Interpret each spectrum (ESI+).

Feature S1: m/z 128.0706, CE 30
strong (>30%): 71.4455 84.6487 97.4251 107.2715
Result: Best ion formula, uncertain: C6H10NO2+. This scan alone may not settle the call. Much of the strong signal is not assigned to this ion. The spectrum may be mixed. tR 61 s.

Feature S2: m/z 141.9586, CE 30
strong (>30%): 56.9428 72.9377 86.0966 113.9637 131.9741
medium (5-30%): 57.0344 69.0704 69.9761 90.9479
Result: Likely inorganic or metal-containing ion. The spectrum may be mixed. tR 61 s.

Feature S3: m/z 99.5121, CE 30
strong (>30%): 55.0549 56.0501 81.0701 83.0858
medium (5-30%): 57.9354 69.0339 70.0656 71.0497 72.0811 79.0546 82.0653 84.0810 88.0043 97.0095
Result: No annotation. The spectrum may be mixed. tR 61 s.

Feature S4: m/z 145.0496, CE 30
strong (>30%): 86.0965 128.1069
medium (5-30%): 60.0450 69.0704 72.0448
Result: Low-mass fragments fit 72.0448 C3H6NO+, 69.0704 C5H9+. The spectrum may be mixed. tR 62 s.

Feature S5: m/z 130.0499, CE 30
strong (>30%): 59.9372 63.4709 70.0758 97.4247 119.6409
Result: Best ion formula, uncertain: C5H8NO3+. This scan alone may not settle the call. Much of the strong signal is not assigned to this ion. The spectrum may be mixed. tR 63 s.

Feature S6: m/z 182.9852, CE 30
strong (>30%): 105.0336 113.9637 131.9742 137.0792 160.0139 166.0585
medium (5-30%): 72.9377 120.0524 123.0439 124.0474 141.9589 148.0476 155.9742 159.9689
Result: Not annotated. The spectrum may be mixed. tR 64 s.

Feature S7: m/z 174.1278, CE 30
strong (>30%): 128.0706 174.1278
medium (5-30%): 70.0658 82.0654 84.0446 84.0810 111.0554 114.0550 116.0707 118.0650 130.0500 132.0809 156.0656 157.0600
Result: Best ion formula, uncertain: C12H16N+. This scan alone may not settle the call. The spectrum may be mixed. tR 64 s.

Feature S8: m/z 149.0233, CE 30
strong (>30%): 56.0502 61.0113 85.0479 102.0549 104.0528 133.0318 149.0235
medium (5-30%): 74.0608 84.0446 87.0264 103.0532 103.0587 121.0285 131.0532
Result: Best ion formula, uncertain: C8H5O3+. Much of the strong signal is not assigned to this ion. The spectrum may be mixed. tR 64 s.

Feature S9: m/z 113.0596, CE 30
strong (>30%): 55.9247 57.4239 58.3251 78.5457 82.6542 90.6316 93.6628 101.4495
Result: Best ion formula, uncertain: C6H9O2+. This scan alone may not settle the call. Much of the strong signal is not assigned to this ion. The spectrum may be mixed. tR 64 s.

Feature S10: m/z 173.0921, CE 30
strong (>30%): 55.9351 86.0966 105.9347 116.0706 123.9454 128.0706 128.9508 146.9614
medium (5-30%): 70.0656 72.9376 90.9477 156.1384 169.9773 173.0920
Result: [M+H]+ of C7H12N2O3; probably Glycyl-L-proline, NCC(=O)N1CCCC1C(=O)O or a near isomer. Much of the strong signal is not assigned to this ion. The spectrum may be mixed. tR 65 s.

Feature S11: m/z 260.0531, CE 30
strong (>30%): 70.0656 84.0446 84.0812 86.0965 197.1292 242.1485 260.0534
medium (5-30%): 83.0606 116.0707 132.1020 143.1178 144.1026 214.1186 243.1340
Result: [M+K]+ of C8H15NO6; probably N-acetylglucosamine, CC(=O)NC1C(O)OC(CO)C(O)C1O or a near isomer. Class: Organooxygen compounds. This ion alone may not settle the call. tR 65 s.
Fragment ions: 70.0656: C4H8N+; 84.0446: C4H6NO+; 84.0812: C5H10N+; 86.0965: C5H12N+; 116.0707: C5H10NO2+; 132.1020: C6H14NO2+; 260.0534: C8H15KNO6+ precursor

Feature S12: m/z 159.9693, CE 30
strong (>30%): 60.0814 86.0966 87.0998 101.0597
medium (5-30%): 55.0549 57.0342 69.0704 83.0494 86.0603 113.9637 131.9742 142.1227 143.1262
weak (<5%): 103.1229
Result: Likely iron adduct ion: FeC3H6NO3+. This scan alone may not settle the call. The spectrum may be mixed. tR 66 s.

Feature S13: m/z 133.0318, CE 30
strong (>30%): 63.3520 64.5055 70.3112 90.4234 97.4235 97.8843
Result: Composition C5H9O2S+; not identified further. This scan alone may not settle the call. Much of the strong signal is not assigned to this ion. The spectrum may be mixed. tR 68 s.

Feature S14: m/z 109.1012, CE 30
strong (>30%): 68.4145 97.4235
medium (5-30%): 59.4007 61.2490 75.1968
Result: Best ion formula, uncertain: C8H13+. Possibly formed in the source. Much of the strong signal is not assigned to this ion. tR 69 s.

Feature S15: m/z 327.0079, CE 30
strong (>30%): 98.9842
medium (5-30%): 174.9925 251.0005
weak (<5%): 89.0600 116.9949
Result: Best ion formula, uncertain: C9H19Cl3O4P+. tR 69 s.
Candidates for C9H18Cl3O4P [M+H]+, with the chance of each: Tris(2-chloropropyl) phosphate, CC(Cl)COP(=O)(OCC(C)Cl)OCC(C)Cl 0.19; Tris(1-chloro-2-propyl)phosphate, CC(CCl)OP(=O)(OC(C)CCl)OC(C)CCl 0.17; bis(1-chloropropan-2-yl) 2-chloropropyl phosphate, CC(Cl)COP(=O)(OC(C)CCl)OC(C)CCl 0.06; 1-chloropropan-2-yl bis(2-chloropropyl) phosphate, CC(Cl)COP(=O)(OCC(C)Cl)OC(C)CCl 0.04; Tris(3-chloropropyl) phosphate, O=P(OCCCCl)(OCCCCl)OCCCCl 0.04; something else 0.50

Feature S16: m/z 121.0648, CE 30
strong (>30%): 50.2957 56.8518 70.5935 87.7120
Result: Best ion formula, uncertain: C8H9O+. This scan alone may not settle the call. Much of the strong signal is not assigned to this ion. The spectrum may be mixed. tR 70 s.

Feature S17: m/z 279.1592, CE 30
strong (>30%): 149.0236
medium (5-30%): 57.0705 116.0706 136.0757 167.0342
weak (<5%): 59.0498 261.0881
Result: Ion C16H23O4+, likely [M+H]+ of C16H22O4; structure open. Class: Benzene and substituted derivatives. tR 70 s.
Fragment ions: 57.0705: C4H9+; 59.0498: C3H7O+; 149.0236: C8H5O3+; 167.0342: C8H7O4+
Candidates for C16H22O4 [M+H]+, with the chance of each: Diisobutyl phthalate, CC(C)COC(=O)c1ccccc1C(=O)OCC(C)C 0.30; Octyl hydrogen phthalate, CCCCCCCCOC(=O)c1ccccc1C(=O)O 0.09; Dibutyl phthalate, CCCCOC(=O)c1ccccc1C(=O)OCCCC 0.09; something else 0.52

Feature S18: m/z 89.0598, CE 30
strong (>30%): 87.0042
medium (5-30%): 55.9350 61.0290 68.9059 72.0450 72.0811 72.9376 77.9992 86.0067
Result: Composition C4H9O2+; not identified further. This scan alone may not settle the call. Much of the strong signal is not assigned to this ion. tR 71 s.

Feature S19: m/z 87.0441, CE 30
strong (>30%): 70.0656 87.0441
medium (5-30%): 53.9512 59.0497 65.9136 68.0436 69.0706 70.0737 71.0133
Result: Low-mass fragments fit 71.0133 C3H3O2+, 59.0497 C3H7O+. The spectrum may be mixed. tR 72 s.

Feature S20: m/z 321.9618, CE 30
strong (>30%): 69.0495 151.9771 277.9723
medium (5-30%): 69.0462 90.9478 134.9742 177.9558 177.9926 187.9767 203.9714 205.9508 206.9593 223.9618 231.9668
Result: Likely inorganic or metal-containing ion. tR 75 s.

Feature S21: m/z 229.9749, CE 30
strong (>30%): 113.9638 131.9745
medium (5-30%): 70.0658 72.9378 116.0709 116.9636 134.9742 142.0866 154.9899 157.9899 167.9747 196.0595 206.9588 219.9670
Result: Likely inorganic or metal-containing ion. tR 75 s.

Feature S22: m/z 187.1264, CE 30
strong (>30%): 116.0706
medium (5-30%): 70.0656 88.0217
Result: Best ion formula, uncertain: C9H19N2S+. This scan alone may not settle the call. Much of the strong signal is not assigned to this ion. tR 75 s.

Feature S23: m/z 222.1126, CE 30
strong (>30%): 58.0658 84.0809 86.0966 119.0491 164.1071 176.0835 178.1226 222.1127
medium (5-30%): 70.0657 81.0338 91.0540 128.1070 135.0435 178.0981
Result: Best ion formula, uncertain: C12H16NO3+. tR 75 s.
Fragment ions: 58.0658: C3H8N+; 70.0657: C4H8N+; 81.0338: C5H5O+; 84.0809: C5H10N+; 86.0966: C5H12N+; 91.0540: C7H7+; 119.0491: C8H7O+; 135.0435: C8H7O2+ loss of C4H9NO; 164.1071: C10H14NO+ loss of C2H2O2; 176.0835: C11H12O2+•; 178.0981: C11H14O2+•; 178.1226: C11H16NO+ loss of CO2; 222.1127: C12H16NO3+ precursor

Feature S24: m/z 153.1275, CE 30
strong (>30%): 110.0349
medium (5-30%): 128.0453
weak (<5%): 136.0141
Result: Best ion formula, uncertain: C10H17O+. This scan alone may not settle the call. The spectrum may be mixed. tR 76 s.

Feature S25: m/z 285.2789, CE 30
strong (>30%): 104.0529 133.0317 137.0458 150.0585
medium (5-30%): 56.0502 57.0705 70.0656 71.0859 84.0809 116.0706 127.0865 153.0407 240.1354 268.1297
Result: Low-mass fragments fit 84.0809 C5H10N+, 71.0859 C5H11+, 70.0656 C4H8N+, 57.0705 C4H9+. Possible markers: 84.0809 (lysine or pipecolate immonium), 70.0656 (proline immonium). tR 76 s.

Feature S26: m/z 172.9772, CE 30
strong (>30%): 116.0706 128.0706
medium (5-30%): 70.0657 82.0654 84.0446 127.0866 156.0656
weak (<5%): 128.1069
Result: Likely inorganic or metal-containing ion. This scan alone may not settle the call. The spectrum may be mixed. tR 76 s.

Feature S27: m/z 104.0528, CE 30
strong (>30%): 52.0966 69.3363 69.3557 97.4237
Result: Composition C4H10NS+; not identified further. Possibly formed in the source. Much of the strong signal is not assigned to this ion. tR 77 s.

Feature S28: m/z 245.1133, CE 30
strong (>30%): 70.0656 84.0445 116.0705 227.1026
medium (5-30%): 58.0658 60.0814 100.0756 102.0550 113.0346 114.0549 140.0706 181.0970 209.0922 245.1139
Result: [M+H]+ of C10H16N2O5; a weak lead is Glu-Pro, NC(CCC(=O)O)C(=O)N1CCCC1C(=O)O or something close to it. Class: Carboxylic acids and derivatives. tR 77 s.
Fragment ions: 58.0658: C3H8N+; 60.0814: C3H10N+; 70.0656: C4H8N+; 84.0445: C4H6NO+; 100.0756: C5H10NO+; 102.0550: C4H8NO2+; 113.0346: C4H5N2O2+; 114.0549: C5H8NO2+; 116.0705: C5H10NO2+; 140.0706: C7H10NO2+; 181.0970: C9H13N2O2+ loss of CH2O2 + H2O; 209.0922: C10H13N2O3+ loss of 2 H2O; 227.1026: C10H15N2O4+ loss of H2O; 245.1139: C10H17N2O5+ precursor
Candidates for C10H16N2O5 [M+H]+, with the chance of each: Glu-Pro, NC(CCC(=O)O)C(=O)N1CCCC1C(=O)O 0.67; something else 0.33

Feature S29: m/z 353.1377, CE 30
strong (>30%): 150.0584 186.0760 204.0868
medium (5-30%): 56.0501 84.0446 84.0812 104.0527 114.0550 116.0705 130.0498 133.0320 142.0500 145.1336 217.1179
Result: Ion C13H25N2O7S+, likely [M+H]+ of C13H24N2O7S; structure open. Class: Carboxylic acids and derivatives. tR 78 s.
Fragment ions: 56.0501: C3H6N+; 84.0446: C4H6NO+; 84.0812: C5H10N+; 104.0527: C4H10NS+; 114.0550: C5H8NO2+; 116.0705: C5H10NO2+; 130.0498: C5H8NO3+; 133.0320: C5H9O2S+; 142.0500: C6H8NO3+; 145.1336: C7H17N2O+; 150.0584: C5H12NO2S+; 186.0760: C8H12NO4+; 204.0868: C8H14NO5+; 217.1179: C9H17N2O4+
Candidates for C13H24N2O7S [M+H]+, with the chance of each: CSCCC(NC(=O)CCC(NCC(O)CO)C(=O)O)C(=O)O (in silico) 0.05; CSCCC(NC(=O)CCC(N)C(=O)OCC(O)CO)C(=O)O (in silico) 0.04; CSCCC(NC(=O)CCC(NC(C)C(O)O)C(=O)O)C(=O)O (in silico) 0.03; something else 0.88

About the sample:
Instrument: Thermo Scientific Q Exactive Plus
MassIVE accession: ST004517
